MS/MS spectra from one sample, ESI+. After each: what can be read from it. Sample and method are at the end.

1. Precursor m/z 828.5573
146.9814, 33; 184.0716, 96; 305.9775, 39; 627.5284, 20; 645.4921, 42; 649.5130, 100; 650.5219, 20; 769.4910, 39; 770.4789, 20 <C44H69NO8P+>; 773.5074, 78 <C45H74O8P+>; 774.5178, 26 <C48H73NO5P+>; 825.4899, 20; 826.4836, 21; 828.5578, 82 <C48H79NO8P+ precursor>
Call: Best ion formula, uncertain: C48H79NO8P+. Elutes at 6.1 min.

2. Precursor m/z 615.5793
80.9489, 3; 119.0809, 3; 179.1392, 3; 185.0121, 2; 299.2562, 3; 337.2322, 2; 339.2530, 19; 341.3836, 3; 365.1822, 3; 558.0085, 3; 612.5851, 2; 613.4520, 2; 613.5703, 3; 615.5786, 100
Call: Best ion formula, uncertain: C38H76N2NaO2+. This ion alone may not settle the call. Elutes at 6.1 min.

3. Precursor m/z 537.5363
261.2475, 4; 281.2944, 24 <C18H37N2+>; 282.2798, 100 <C18H36NO+>; 283.2828, 31; 299.3064, 54 <C18H39N2O+>; 300.3082, 12; 306.3106, 3; 377.3043, 3; 409.8085, 4; 489.3071, 3; 499.3742, 3; 519.5278, 5 <C34H67N2O+>; 535.3221, 4; 537.5379, 55 <C34H69N2O2+ precursor>
Call: [M+H]+ of C34H68N2O2; a weak lead is N-[2-(hexadecanoylamino)ethyl]hexadecanamide, CCCCCCCCCCCCCCCC(=O)NCCNC(=O)CCCCCCCCCCCCCCC or something close to it. Likely class: Fatty Acyls. Elutes at 6.0 min.
Candidates for C34H68N2O2 [M+H]+, with the chance of each: N-[2-(hexadecanoylamino)ethyl]hexadecanamide, CCCCCCCCCCCCCCCC(=O)NCCNC(=O)CCCCCCCCCCCCCCC, p=0.65; none of these, p=0.35

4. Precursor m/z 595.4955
185.1171, 13 <C10H17O3+>; 277.2242, 12; 279.2316, 20 <C18H31O2+>; 391.3546, 22 <C26H47O2+>; 403.3556, 32 <C27H47O2+>; 405.3700, 14 <C27H49O2+>; 435.3473, 24 <C27H47O4+>; 559.4715, 37 <C36H63O4+>; 560.4754, 17; 575.4660, 29; 576.4757, 14; 577.4850, 33 <C36H65O5+>; 592.4640, 30; 593.4747, 100
Call: Best ion formula, uncertain: C36H67O6+. Elutes at 5.7 min.

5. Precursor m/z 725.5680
146.9807, 13; 184.0726, 37; 361.2738, 100; 362.2780, 15; 364.2624, 32; 365.2673, 12; 542.4929, 25 <C36H64NO2+>; 543.4913, 14; 583.5088, 20; 584.5248, 10; 666.4829, 48 <C38H69NO6P+>; 667.4858, 13; 685.4389, 10; 725.5593, 78 <C41H78N2O6P+ precursor>
Call: Probably SM 36:4;O2, C41H77N2O6P, as [M+H]+. Elutes at 6.0 min.

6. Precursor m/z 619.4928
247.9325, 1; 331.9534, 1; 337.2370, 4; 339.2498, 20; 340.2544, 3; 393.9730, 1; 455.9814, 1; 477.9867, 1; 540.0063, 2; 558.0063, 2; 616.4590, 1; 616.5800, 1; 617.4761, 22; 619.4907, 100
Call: Best ion formula, uncertain: C36H68NaO6+. This ion alone may not settle the call. Elutes at 5.9 min.

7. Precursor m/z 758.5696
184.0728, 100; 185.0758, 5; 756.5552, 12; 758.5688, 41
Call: A weak lead: PC 34:2, C42H80NO8P, [M+H]+. Elutes at 6.0 min.

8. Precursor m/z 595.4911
279.2326, 59 <C18H31O2+>; 391.3573, 37 <C26H47O2+>; 403.3618, 22 <C27H47O2+>; 405.3701, 32 <C27H49O2+>; 435.3451, 39 <C27H47O4+>; 557.4550, 29; 559.4753, 68 <C36H63O4+>; 560.4768, 30; 575.4703, 46; 576.4774, 19; 577.4805, 53 <C36H65O5+>; 578.4871, 19; 592.4610, 29; 593.4765, 100
Call: Best ion formula, uncertain: C36H67O6+. Elutes at 5.7 min.

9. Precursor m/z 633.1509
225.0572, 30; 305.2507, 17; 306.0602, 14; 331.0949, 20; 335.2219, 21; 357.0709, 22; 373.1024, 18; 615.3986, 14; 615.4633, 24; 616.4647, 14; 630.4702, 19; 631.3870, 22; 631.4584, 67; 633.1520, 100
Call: Best ion formula, uncertain: C27H30NaO16+. This ion alone may not settle the call. Elutes at 5.7 min.

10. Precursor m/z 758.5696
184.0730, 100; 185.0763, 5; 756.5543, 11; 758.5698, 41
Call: Probably PC 34:2, C42H80NO8P, as [M+H]+. Elutes at 5.8 min.

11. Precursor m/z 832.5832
146.9811, 15 <C2H5NaO4P+>; 184.0738, 19; 645.4854, 6; 649.5151, 37; 650.5202, 15; 651.5244, 6; 769.4791, 6; 770.4767, 6; 773.5095, 27 <C43H75NaO8P+>; 774.5118, 11; 828.5510, 17; 829.5595, 15; 830.5642, 15; 832.5820, 100 <C46H84NNaO8P+ precursor>
Call: Probably PC 38:4, C46H84NO8P, as [M+Na]+. Elutes at 5.7 min.

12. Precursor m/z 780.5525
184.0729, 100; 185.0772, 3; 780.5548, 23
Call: Ion C44H79NO8P+, likely [M+H]+ of C44H78NO8P; structure open. Likely class: Glycerophospholipids. A better scan would help confirm this. Elutes at 5.7 min.

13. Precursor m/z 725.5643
184.0726, 35; 279.2668, 8 <C19H35O+>; 337.2741, 10; 361.2753, 100; 362.2766, 24; 363.2795, 13; 364.2613, 31; 542.4926, 19 <C36H64NO2+>; 543.4916, 9; 583.5070, 21; 666.4846, 24 <C38H69NO6P+>; 667.4872, 11; 685.4496, 8; 725.5582, 63 <C41H78N2O6P+ precursor>
Call: Probably SM 36:4;O2, C41H77N2O6P, as [M+H]+. A better scan would help confirm this. Elutes at 6.0 min.

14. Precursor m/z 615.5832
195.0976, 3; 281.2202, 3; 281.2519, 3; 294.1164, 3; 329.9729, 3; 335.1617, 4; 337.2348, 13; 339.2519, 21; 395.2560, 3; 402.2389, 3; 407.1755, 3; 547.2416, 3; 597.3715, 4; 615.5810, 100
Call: Best ion formula, uncertain: C38H76N2NaO2+. This ion alone may not settle the call. Elutes at 6.1 min.

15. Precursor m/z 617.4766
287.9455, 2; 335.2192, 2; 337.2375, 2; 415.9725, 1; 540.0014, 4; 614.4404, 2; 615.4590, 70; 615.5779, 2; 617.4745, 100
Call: The ion is C36H66NaO6+. This ion alone may not settle the call. Elutes at 5.7 min.

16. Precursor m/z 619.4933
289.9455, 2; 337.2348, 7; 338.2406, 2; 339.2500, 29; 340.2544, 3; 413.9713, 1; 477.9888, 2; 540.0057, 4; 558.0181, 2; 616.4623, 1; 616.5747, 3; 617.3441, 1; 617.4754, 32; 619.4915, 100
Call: Best ion formula, uncertain: C36H68NaO6+. This ion alone may not settle the call. Elutes at 5.9 min.

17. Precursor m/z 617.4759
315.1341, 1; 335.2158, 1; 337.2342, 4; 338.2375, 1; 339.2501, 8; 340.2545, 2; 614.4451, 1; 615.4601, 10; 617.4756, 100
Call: Ion C36H66NaO6+, likely [M+Na]+ of C36H66O6; structure open. Elutes at 5.7 min.

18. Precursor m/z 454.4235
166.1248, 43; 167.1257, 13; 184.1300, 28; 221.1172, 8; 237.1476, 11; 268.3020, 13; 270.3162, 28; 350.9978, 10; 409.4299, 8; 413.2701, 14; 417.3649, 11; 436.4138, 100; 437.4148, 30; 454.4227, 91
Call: Best ion formula, uncertain: C28H56NO3+. Elutes at 5.9 min.

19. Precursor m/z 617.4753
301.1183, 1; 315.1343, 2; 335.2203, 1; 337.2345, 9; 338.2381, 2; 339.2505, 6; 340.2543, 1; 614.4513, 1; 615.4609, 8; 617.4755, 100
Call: Ion C36H66NaO6+, likely [M+Na]+ of C36H66O6; structure open. Elutes at 5.8 min.

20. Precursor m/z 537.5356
143.0118, 4; 233.1091, 5; 281.2969, 27 <C18H37N2+>; 282.2794, 100 <C18H36NO+>; 283.2811, 13; 284.2954, 5 <C18H38NO+>; 299.3060, 35 <C18H39N2O+>; 300.3085, 10; 367.1929, 4; 519.4714, 4; 519.5178, 7; 521.5240, 4; 534.3436, 6; 537.5297, 50 <C34H69N2O2+ precursor>
Call: [M+H]+ of C34H68N2O2; a weak lead is N-[2-(hexadecanoylamino)ethyl]hexadecanamide, CCCCCCCCCCCCCCCC(=O)NCCNC(=O)CCCCCCCCCCCCCCC or something close to it. Likely class: Fatty Acyls. Elutes at 6.0 min.
Candidates for C34H68N2O2 [M+H]+, with the chance of each: N-[2-(hexadecanoylamino)ethyl]hexadecanamide, CCCCCCCCCCCCCCCC(=O)NCCNC(=O)CCCCCCCCCCCCCCC, p=0.63; none of these, p=0.37

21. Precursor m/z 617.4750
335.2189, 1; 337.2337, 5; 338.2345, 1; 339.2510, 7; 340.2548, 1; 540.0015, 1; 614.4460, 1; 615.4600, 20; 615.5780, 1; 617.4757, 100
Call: Ion C36H66NaO6+, likely [M+Na]+ of C36H66O6; structure open. Elutes at 5.7 min.

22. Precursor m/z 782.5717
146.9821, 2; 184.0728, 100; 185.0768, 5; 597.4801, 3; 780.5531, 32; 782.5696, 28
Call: Best ion formula, uncertain: C42H82NNaO8P+. This ion alone may not settle the call. Elutes at 6.0 min.

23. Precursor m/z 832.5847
146.9816, 7 <C2H5NaO4P+>; 184.0728, 10; 649.5162, 31; 650.5215, 14; 651.5239, 5; 769.4764, 5; 770.4789, 5; 773.5087, 30 <C43H75NaO8P+>; 774.5162, 12; 775.5179, 7 <C43H77NaO8P+>; 828.5569, 14; 829.5595, 14; 830.5630, 13; 832.5839, 100 <C46H84NNaO8P+ precursor>
Call: Best ion formula, uncertain: C46H84NNaO8P+. Likely class: Glycerophospholipids. Elutes at 5.8 min.

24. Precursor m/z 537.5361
281.2957, 38 <C18H37N2+>; 282.2789, 100 <C18H36NO+>; 283.2824, 18; 299.3043, 40 <C18H39N2O+>; 300.3107, 10; 311.2904, 9; 343.2894, 5; 355.1376, 4; 459.2843, 5; 495.3009, 6; 501.4942, 5; 519.4776, 5; 535.2831, 5; 537.5343, 66 <C34H69N2O2+ precursor>
Call: [M+H]+ of C34H68N2O2; a weak lead is N-[2-(hexadecanoylamino)ethyl]hexadecanamide, CCCCCCCCCCCCCCCC(=O)NCCNC(=O)CCCCCCCCCCCCCCC or something close to it. A better scan would help confirm this. Elutes at 6.0 min.
Candidates for C34H68N2O2 [M+H]+, with the chance of each: N-[2-(hexadecanoylamino)ethyl]hexadecanamide, CCCCCCCCCCCCCCCC(=O)NCCNC(=O)CCCCCCCCCCCCCCC, p=0.63; none of these, p=0.37

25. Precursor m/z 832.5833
146.9817, 15 <C2H5NaO4P+>; 184.0728, 17; 627.5378, 10; 645.4863, 9; 646.4890, 9; 647.4982, 7; 649.5154, 35; 650.5205, 14; 773.5081, 26 <C43H75NaO8P+>; 774.5185, 12; 828.5525, 22; 829.5518, 17; 830.5651, 16; 832.5825, 100 <C46H84NNaO8P+ precursor>
Call: Best ion formula, uncertain: C46H84NNaO8P+. Elutes at 5.7 min.

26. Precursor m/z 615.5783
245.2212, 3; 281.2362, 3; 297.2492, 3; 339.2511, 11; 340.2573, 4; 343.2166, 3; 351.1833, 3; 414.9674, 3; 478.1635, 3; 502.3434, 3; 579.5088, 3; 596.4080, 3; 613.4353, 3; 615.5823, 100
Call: Best ion formula, uncertain: C38H76N2NaO2+. This ion alone may not settle the call. Elutes at 6.1 min.

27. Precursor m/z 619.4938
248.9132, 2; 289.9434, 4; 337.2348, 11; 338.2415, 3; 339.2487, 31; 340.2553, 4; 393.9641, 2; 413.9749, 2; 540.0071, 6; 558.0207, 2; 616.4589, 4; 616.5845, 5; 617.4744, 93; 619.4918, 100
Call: Best ion formula, uncertain: C36H68NaO6+. This ion alone may not settle the call. Elutes at 5.9 min.

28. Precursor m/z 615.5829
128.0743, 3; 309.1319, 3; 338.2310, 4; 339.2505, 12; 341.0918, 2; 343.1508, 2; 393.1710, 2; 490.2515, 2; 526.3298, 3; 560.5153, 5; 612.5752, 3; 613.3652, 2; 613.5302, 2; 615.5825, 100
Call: Best ion formula, uncertain: C38H76N2NaO2+. This ion alone may not settle the call. Elutes at 6.1 min.

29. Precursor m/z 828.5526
146.9813, 7 <C2H5NaO4P+>; 184.0738, 31; 305.9807, 8; 627.5450, 6; 645.4886, 25; 646.4900, 11; 649.5209, 10; 650.5197, 11; 769.4800, 20 <C43H71NaO8P+>; 770.4859, 12; 773.5176, 14; 825.4904, 12; 826.4824, 12; 828.5496, 100 <C46H80NNaO8P+ precursor>
Call: Best ion formula, uncertain: C46H80NNaO8P+. Likely class: Glycerophospholipids. Elutes at 6.1 min.

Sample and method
Organism or sample type: Homo sapiens
MS platform: maXis
Preparation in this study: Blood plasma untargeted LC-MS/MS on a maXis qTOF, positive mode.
Sample: material: blood plasma; treatment: probe drugs (omeprazole, dextromethorphan, caffeine, midazolam); clinical group: after antibiotics; time: 060 min after dosing; method: LC-MS/MS positive mode maXis
Data set: INN - Drug Metabolism Blood
Repository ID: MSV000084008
